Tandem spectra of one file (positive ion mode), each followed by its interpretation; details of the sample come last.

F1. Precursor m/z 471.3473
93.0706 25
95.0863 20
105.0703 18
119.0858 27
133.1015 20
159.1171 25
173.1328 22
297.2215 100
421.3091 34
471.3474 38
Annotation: C30H47O4+; most likely C30H46O4 as [M+H]+. No structure assigned. Energy setting: 27.5.
Annotated peaks: m/z 93.0706 C7H9+ | m/z 95.0863 C7H11+ | m/z 105.0703 C8H9+ | m/z 119.0858 C9H11+ | m/z 133.1015 C10H13+ | m/z 159.1171 C12H15+ | m/z 173.1328 C13H17+ | m/z 297.2215 C21H29O+ (loss of C9H18O3) | m/z 471.3474 C30H47O4+ precursor

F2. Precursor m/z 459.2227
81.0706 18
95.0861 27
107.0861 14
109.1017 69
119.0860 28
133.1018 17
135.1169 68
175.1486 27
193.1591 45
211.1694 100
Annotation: [M+H]+ of C22H34O10; a weak lead is CC1=CC(=O)CC(C)(C)C1CCC(C)OC1OC(COC(=O)CC(=O)O)C(O)C(O)C1O or something close to it. Class: Fatty Acyls. Energy setting: 27.5.
Possible structures for C22H34O10 [M+H]+ (probability): CC1=CC(=O)CC(C)(C)C1CCC(C)OC1OC(COC(=O)CC(=O)O)C(O)C(O)C1O (0.68) | not listed (0.32)
Annotated peaks: m/z 81.0706 C6H9+ | m/z 95.0861 C7H11+ | m/z 107.0861 C8H11+ | m/z 109.1017 C8H13+ | m/z 119.0860 C9H11+ | m/z 133.1018 C10H13+ | m/z 135.1169 C10H15+ | m/z 175.1486 C13H19+ | m/z 193.1591 C13H21O+ | m/z 211.1694 C13H23O2+

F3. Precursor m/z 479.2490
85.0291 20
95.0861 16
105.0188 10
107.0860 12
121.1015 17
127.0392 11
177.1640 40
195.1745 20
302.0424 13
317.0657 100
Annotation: C22H39O11+; most likely C22H38O11 as [M+H]+. No structure assigned. Energy setting: 27.5.
Annotated peaks: m/z 85.0291 C4H5O2+ | m/z 95.0861 C7H11+ | m/z 105.0188 C3H5O4+ | m/z 107.0860 C8H11+ | m/z 121.1015 C9H13+ | m/z 127.0392 C6H7O3+ | m/z 177.1640 C13H21+ | m/z 195.1745 C13H23O+

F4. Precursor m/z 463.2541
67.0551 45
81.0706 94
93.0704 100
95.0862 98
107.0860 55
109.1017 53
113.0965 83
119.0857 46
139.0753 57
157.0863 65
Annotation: Ion formula probably C22H39O10+. Energy setting: 27.5.
Annotated peaks: m/z 67.0551 C5H7+ | m/z 81.0706 C6H9+ | m/z 93.0704 C7H9+ | m/z 95.0862 C7H11+ | m/z 107.0860 C8H11+ | m/z 109.1017 C8H13+ | m/z 113.0965 C7H13O+ | m/z 119.0857 C9H11+ | m/z 139.0753 C8H11O2+ | m/z 157.0863 C8H13O3+

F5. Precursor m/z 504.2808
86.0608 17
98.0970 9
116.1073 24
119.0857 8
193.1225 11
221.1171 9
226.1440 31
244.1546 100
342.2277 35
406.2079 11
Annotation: Ion formula probably C24H42NO10+. Energy setting: 27.5.
Annotated peaks: m/z 86.0608 C4H8NO+ | m/z 98.0970 C6H12N+ | m/z 116.1073 C6H14NO+ | m/z 119.0857 C9H11+ | m/z 193.1225 C12H17O2+ | m/z 221.1171 C13H17O3+ | m/z 226.1440 C12H20NO3+ | m/z 244.1546 C12H22NO4+ | m/z 342.2277 C18H32NO5+ (loss of C6H10O5) | m/z 406.2079 C18H32NO9+ (loss of C6H10O)

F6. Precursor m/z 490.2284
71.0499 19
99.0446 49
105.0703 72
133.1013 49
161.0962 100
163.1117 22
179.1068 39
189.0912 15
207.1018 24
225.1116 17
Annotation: Ion formula probably C22H36NO11+. Energy setting: 27.5.
Annotated peaks: m/z 71.0499 C4H7O+ | m/z 99.0446 C5H7O2+ | m/z 105.0703 C8H9+ | m/z 133.1013 C10H13+ | m/z 161.0962 C11H13O+ | m/z 163.1117 C11H15O+ | m/z 179.1068 C11H15O2+ | m/z 189.0912 C12H13O2+ | m/z 207.1018 C12H15O3+

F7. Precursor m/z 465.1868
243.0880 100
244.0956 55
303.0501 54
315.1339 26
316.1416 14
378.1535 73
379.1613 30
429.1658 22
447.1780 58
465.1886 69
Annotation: Losses from the precursor: H2O to 447.1780, 2 H2O to 429.1658. Energy setting: 27.5.

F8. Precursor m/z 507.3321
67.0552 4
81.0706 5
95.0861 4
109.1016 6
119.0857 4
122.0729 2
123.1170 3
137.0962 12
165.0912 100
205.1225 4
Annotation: Ion formula probably C29H47O7+. Energy setting: 27.5.
Annotated peaks: m/z 67.0552 C5H7+ | m/z 81.0706 C6H9+ | m/z 109.1016 C8H13+ | m/z 137.0962 C9H13O+ | m/z 165.0912 C10H13O2+

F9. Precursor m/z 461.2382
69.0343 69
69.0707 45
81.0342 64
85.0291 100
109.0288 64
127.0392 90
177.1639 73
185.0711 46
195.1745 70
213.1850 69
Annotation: C22H37O10+; most likely C22H36O10 as [M+H]+. No structure assigned. Energy setting: 27.5.
Annotated peaks: m/z 69.0343 C4H5O+ | m/z 69.0707 C5H9+ | m/z 81.0342 C5H5O+ | m/z 85.0291 C4H5O2+ | m/z 109.0288 C6H5O2+ | m/z 127.0392 C6H7O3+ | m/z 177.1639 C13H21+ | m/z 195.1745 C13H23O+ | m/z 213.1850 C13H25O2+

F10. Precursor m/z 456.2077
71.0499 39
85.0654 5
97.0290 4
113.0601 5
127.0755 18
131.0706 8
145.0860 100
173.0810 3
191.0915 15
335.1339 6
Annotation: C18H34NO12+; most likely C18H30O12 as [M+NH4]+. No structure assigned. Energy setting: 27.5.
Annotated peaks: m/z 71.0499 C4H7O+ | m/z 85.0654 C5H9O+ | m/z 113.0601 C6H9O2+ | m/z 127.0755 C7H11O2+ | m/z 131.0706 C6H11O3+ | m/z 145.0860 C7H13O3+ | m/z 191.0915 C8H15O5+ | m/z 335.1339 C14H23O9+ (loss of C4H11NO3)

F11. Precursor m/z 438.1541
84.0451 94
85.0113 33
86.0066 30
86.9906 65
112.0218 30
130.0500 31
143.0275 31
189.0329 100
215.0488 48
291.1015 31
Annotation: C16H28N3O9S+; most likely C16H27N3O9S as [M+H]+. No structure assigned. Energy setting: 27.5.
Annotated peaks: m/z 84.0451 C4H6NO+ | m/z 85.0113 C4H5S+ | m/z 86.0066 C3H4NS+ | m/z 86.9906 C3H3OS+ | m/z 112.0218 C5H6NS+ | m/z 130.0500 C5H8NO3+ | m/z 143.0275 C5H7N2OS+ | m/z 189.0329 C6H9N2O3S+ | m/z 291.1015 C11H19N2O5S+ (loss of C5H9NO4)

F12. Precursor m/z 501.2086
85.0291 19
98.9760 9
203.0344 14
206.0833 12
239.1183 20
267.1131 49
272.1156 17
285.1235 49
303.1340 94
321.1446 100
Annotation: By mass alone: 85.0291 C4H5O2+. Energy setting: 27.5.

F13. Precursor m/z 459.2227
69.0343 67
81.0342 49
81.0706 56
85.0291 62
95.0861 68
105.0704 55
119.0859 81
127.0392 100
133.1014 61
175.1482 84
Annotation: By mass alone: 133.1014 C10H13+, 127.0392 C6H7O3+, 119.0859 C9H11+, 105.0704 C8H9+, 95.0861 C7H11+, 85.0291 C4H5O2+, 81.0706 C6H9+, 81.0342 C5H5O+. Energy setting: 27.5.

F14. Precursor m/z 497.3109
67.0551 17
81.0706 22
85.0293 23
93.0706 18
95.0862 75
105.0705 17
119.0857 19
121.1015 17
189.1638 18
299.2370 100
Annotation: C27H45O8+; most likely C27H44O8 as [M+H]+. No structure assigned. Energy setting: 27.5.
Annotated peaks: m/z 67.0551 C5H7+ | m/z 81.0706 C6H9+ | m/z 85.0293 C4H5O2+ | m/z 93.0706 C7H9+ | m/z 95.0862 C7H11+ | m/z 105.0705 C8H9+ | m/z 119.0857 C9H11+ | m/z 121.1015 C9H13+ | m/z 189.1638 C14H21+ | m/z 299.2370 C21H31O+ (loss of C6H14O7)

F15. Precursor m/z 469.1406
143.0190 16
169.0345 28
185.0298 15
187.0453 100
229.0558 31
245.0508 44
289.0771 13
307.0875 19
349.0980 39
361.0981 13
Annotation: Losses from the precursor: C6H10O5 to 307.0875, C6H12O6 to 289.0771. Energy setting: 27.5.

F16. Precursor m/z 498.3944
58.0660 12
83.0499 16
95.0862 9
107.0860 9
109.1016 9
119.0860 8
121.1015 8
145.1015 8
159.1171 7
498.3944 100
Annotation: C32H52NO3+; most likely C32H51NO3 as [M+H]+. No structure assigned. Energy setting: 27.5.
Annotated peaks: m/z 58.0660 C3H8N+ | m/z 83.0499 C5H7O+ | m/z 95.0862 C7H11+ | m/z 107.0860 C8H11+ | m/z 109.1016 C8H13+ | m/z 119.0860 C9H11+ | m/z 121.1015 C9H13+ | m/z 145.1015 C11H13+ | m/z 159.1171 C12H15+ | m/z 498.3944 C32H52NO3+ precursor

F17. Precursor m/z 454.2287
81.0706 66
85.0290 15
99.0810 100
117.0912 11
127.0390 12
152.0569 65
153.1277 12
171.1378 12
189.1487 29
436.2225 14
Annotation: Ion formula probably C19H36NO11+. Energy setting: 27.5.
Annotated peaks: m/z 81.0706 C6H9+ | m/z 85.0290 C4H5O2+ | m/z 99.0810 C6H11O+ | m/z 117.0912 C6H13O2+ | m/z 127.0390 C6H7O3+ | m/z 153.1277 C10H17O+ | m/z 171.1378 C10H19O2+ | m/z 189.1487 C10H21O3+

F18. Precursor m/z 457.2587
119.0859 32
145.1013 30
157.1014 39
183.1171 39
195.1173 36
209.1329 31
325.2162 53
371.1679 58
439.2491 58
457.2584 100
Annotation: Ion formula probably C27H37O6+. Energy setting: 27.5.
Annotated peaks: m/z 119.0859 C9H11+ | m/z 145.1013 C11H13+ | m/z 157.1014 C12H13+ | m/z 183.1171 C14H15+ | m/z 195.1173 C15H15+ | m/z 209.1329 C16H17+ | m/z 325.2162 C22H29O2+ (loss of C5H8O4) | m/z 439.2491 C27H35O5+ (loss of H2O) | m/z 457.2584 C27H37O6+ precursor

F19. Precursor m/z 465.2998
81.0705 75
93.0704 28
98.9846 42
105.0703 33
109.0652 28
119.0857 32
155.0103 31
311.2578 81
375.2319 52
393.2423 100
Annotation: By mass alone: 119.0857 C9H11+, 109.0652 C7H9O+, 105.0703 C8H9+, 93.0704 C7H9+, 81.0705 C6H9+. Energy setting: 27.5.

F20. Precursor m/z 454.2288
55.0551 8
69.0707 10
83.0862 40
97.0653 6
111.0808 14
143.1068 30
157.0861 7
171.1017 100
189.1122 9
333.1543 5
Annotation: Formula candidates: C19H36NO11+ (87% of fragment height). Top candidate: [M+NH4]+ of C19H32O11. If C19H36NO11+: fragment formulas: 333.1543 C15H25O8+, 189.1122 C9H17O4+, 171.1017 C9H15O3+, 157.0861 C8H13O3+, 143.1068 C8H15O2+, 111.0808 C7H11O+, 97.0653 C6H9O+, 83.0862 C6H11+, 69.0707 C5H9+, 55.0551 C4H7+. Energy setting: 27.5.

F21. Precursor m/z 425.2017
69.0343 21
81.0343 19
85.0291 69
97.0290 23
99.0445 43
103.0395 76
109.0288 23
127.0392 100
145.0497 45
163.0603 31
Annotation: By mass alone: 127.0392 C6H7O3+, 109.0288 C6H5O2+, 103.0395 C4H7O3+, 99.0445 C5H7O2+, 97.0290 C5H5O2+, 85.0291 C4H5O2+, 81.0343 C5H5O+. Energy setting: 27.5.

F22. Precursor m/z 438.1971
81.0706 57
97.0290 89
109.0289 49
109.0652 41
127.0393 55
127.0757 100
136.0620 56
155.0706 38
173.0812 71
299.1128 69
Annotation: Ion formula probably C18H32NO11+. Energy setting: 27.5.
Annotated peaks: m/z 81.0706 C6H9+ | m/z 97.0290 C5H5O2+ | m/z 109.0289 C6H5O2+ | m/z 109.0652 C7H9O+ | m/z 127.0393 C6H7O3+ | m/z 127.0757 C7H11O2+ | m/z 155.0706 C8H11O3+ | m/z 173.0812 C8H13O4+

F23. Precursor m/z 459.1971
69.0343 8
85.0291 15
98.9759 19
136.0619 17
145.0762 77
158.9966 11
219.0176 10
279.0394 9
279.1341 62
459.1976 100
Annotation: Losses from the precursor: C6H12O6 to 279.1341. By mass alone: 145.0762 C9H9N2+, 136.0619 C5H6N5+, 85.0291 C4H5O2+. Energy setting: 27.5.

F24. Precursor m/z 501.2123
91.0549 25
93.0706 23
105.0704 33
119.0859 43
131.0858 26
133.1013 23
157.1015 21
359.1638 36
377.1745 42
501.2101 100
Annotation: By mass alone: 157.1015 C12H13+, 133.1013 C10H13+, 131.0858 C10H11+, 119.0859 C9H11+, 105.0704 C8H9+, 93.0706 C7H9+, 91.0549 C7H7+. Energy setting: 27.5.

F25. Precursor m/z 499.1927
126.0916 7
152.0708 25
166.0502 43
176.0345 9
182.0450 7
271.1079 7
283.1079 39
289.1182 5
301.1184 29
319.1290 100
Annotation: C22H31N2O11+; most likely C22H30N2O11 as [M+H]+. No structure assigned. Energy setting: 27.5.
Annotated peaks: m/z 126.0916 C7H12NO+ | m/z 152.0708 C8H10NO2+ | m/z 166.0502 C8H8NO3+ | m/z 176.0345 C9H6NO3+ | m/z 182.0450 C8H8NO4+ | m/z 271.1079 C15H15N2O3+ | m/z 289.1182 C15H17N2O4+ | m/z 301.1184 C16H17N2O4+ (loss of C6H14O7) | m/z 319.1290 C16H19N2O5+ (loss of C6H12O6)

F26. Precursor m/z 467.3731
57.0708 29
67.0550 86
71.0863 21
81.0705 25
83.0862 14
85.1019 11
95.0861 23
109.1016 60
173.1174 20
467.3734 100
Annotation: Ion formula probably C28H51O5+. Energy setting: 27.5.
Annotated peaks: m/z 57.0708 C4H9+ | m/z 67.0550 C5H7+ | m/z 71.0863 C5H11+ | m/z 81.0705 C6H9+ | m/z 83.0862 C6H11+ | m/z 85.1019 C6H13+ | m/z 95.0861 C7H11+ | m/z 109.1016 C8H13+ | m/z 173.1174 C9H17O3+ | m/z 467.3734 C28H51O5+ precursor

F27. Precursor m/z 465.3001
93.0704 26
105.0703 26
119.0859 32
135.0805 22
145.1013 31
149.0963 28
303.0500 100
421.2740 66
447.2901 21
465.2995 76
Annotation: Composition C30H41O4+; not identified further. Energy setting: 27.5.
Annotated peaks: m/z 93.0704 C7H9+ | m/z 105.0703 C8H9+ | m/z 119.0859 C9H11+ | m/z 135.0805 C9H11O+ | m/z 145.1013 C11H13+ | m/z 149.0963 C10H13O+ | m/z 421.2740 C28H37O3+ (loss of C2H4O) | m/z 447.2901 C30H39O3+ (loss of H2O) | m/z 465.2995 C30H41O4+ precursor

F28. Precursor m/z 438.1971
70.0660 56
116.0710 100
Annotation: Ion formula probably C18H32NO11+. Energy setting: 27.5.
Annotated peaks: m/z 70.0660 C4H8N+ | m/z 116.0710 C5H10NO2+

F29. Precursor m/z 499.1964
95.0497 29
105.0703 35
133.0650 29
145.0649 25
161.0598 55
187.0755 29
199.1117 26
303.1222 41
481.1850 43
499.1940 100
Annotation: By mass alone: 105.0703 C8H9+, 95.0497 C6H7O+. Energy setting: 27.5.

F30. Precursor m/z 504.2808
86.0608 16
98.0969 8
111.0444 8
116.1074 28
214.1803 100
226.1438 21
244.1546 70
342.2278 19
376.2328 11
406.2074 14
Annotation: Ion formula probably C24H42NO10+. Energy setting: 27.5.
Annotated peaks: m/z 86.0608 C4H8NO+ | m/z 98.0969 C6H12N+ | m/z 111.0444 C6H7O2+ | m/z 116.1074 C6H14NO+ | m/z 214.1803 C12H24NO2+ | m/z 226.1438 C12H20NO3+ | m/z 244.1546 C12H22NO4+ | m/z 342.2278 C18H32NO5+ (loss of C6H10O5) | m/z 376.2328 C18H34NO7+ (loss of C6H8O3) | m/z 406.2074 C18H32NO9+ (loss of C6H10O)

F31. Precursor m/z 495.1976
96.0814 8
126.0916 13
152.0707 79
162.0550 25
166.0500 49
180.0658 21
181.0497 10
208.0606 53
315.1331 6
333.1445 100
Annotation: Formula candidates: C23H31N2O10+ (97% of fragment height). If C23H31N2O10+: main product ions: 333.1445 C17H21N2O5+, 208.0606 C10H10NO4+, 181.0497 C9H9O4+, 180.0658 C9H10NO3+, 166.0500 C8H8NO3+, 162.0550 C9H8NO2+, 152.0707 C8H10NO2+, 126.0916 C7H12NO+, 96.0814 C6H10N+. Losses from the precursor: C6H10O5 to 333.1445. Energy setting: 27.5.

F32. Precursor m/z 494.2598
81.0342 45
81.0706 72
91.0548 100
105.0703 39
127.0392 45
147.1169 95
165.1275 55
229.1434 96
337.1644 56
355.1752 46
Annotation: Formula candidates: C22H40NO11+ (82% of fragment height). Top candidate: [M+NH4]+ of C22H36O11. If C22H40NO11+: fragments: 229.1434 C12H21O4+, 165.1275 C11H17O+, 147.1169 C11H15+, 127.0392 C6H7O3+, 105.0703 C8H9+, 91.0548 C7H7+, 81.0706 C6H9+, 81.0342 C5H5O+. Energy setting: 27.5.

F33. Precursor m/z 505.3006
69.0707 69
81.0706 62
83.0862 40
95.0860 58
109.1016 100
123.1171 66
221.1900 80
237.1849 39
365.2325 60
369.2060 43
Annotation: Ion formula probably C25H45O10+. Energy setting: 27.5.
Annotated peaks: m/z 69.0707 C5H9+ | m/z 81.0706 C6H9+ | m/z 83.0862 C6H11+ | m/z 95.0860 C7H11+ | m/z 109.1016 C8H13+ | m/z 123.1171 C9H15+ | m/z 221.1900 C15H25O+ | m/z 237.1849 C15H25O2+

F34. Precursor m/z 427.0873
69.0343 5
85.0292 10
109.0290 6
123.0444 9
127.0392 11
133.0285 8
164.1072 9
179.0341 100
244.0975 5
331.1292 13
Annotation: [M+H]+ of C18H18O12; a weak lead is O=C(O)CC(=O)OCC1OC(Oc2cc3ccc(=O)oc3cc2O)C(O)C(O)C1O or something close to it. Energy setting: 27.5.
Possible structures for C18H18O12 [M+H]+ (probability): O=C(O)CC(=O)OCC1OC(Oc2cc3ccc(=O)oc3cc2O)C(O)C(O)C1O (0.16) | O=C(O)CC(=O)OCC1OC(Oc2c(O)ccc3ccc(=O)oc23)C(O)C(O)C1O (in silico) (0.06) | O=C(O)CC(=O)OCC1OC(Oc2ccc3ccc(=O)oc3c2O)C(O)C(O)C1O (in silico) (0.06) | not listed (0.72)
Annotated peaks: m/z 69.0343 C4H5O+ | m/z 85.0292 C4H5O2+ | m/z 109.0290 C6H5O2+ | m/z 123.0444 C7H7O2+ | m/z 127.0392 C6H7O3+ | m/z 133.0285 C8H5O2+ | m/z 179.0341 C9H7O4+

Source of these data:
Study organism: Melia azedarach
Instrument: Q Exactive
Data set: Reference metabolome of Melia azedarach, several tissues, redundant spectra removed
